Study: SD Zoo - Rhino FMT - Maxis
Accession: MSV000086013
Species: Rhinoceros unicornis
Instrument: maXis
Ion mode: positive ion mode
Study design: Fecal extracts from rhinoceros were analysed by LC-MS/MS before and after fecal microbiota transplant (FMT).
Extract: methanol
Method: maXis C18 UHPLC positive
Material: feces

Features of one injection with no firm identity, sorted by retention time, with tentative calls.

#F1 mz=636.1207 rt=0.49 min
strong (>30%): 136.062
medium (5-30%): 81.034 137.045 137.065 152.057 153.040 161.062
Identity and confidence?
Ion C20H28N7O13P2+, likely [M+H]+ of C20H27N7O13P2; structure open.
Structure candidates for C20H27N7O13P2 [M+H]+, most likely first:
Cc1cn(C2CC(O)C(COP(=O)(O)OC3CC(n4cnc5c(N)ncnc54)OC3COP(=O)(O)O)O2)c(=O)[nH]c1=O (12%)
Cc1cn(C2CC(OP(=O)(O)OCC3OC(n4cnc5c(N)ncnc54)CC3O)C(COP(=O)(O)O)O2)c(=O)[nH]c1=O (3%)
not listed (85%)
Assigned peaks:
m/z 81.034 C5H5O+
m/z 137.045 C4H9O5+

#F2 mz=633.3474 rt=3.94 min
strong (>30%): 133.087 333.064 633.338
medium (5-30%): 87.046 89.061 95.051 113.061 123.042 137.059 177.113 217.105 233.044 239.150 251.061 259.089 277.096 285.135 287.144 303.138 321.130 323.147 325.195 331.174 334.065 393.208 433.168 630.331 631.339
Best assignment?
Low-mass fragments fit 89.061 C4H9O2+, 87.046 C4H7O2+. No formula scored well. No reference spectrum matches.

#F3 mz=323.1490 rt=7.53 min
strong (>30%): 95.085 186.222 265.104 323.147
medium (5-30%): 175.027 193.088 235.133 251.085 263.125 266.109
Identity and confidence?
Ion formula probably C15H24NaO6+. The call may need more than this one scan.

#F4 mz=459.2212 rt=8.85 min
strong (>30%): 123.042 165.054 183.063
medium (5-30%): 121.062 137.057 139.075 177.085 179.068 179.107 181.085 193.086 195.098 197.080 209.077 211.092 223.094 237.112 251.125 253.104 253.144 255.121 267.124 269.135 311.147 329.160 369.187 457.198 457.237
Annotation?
Ion formula probably C20H36NaO10+. This ion alone may not settle the call.
Assigned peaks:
m/z 121.062 C6H10NaO+
m/z 165.054 C7H10NaO3+
m/z 179.068 C8H12NaO3+
m/z 183.063 C7H12NaO4+
m/z 223.094 C10H16NaO4+
m/z 251.125 C12H20NaO4+
m/z 253.104 C11H18NaO5+
m/z 255.121 C11H20NaO5+
m/z 267.124 C12H20NaO5+
m/z 269.135 C12H22NaO5+
m/z 311.147 C14H24NaO6+
m/z 369.187 C17H30NaO7+
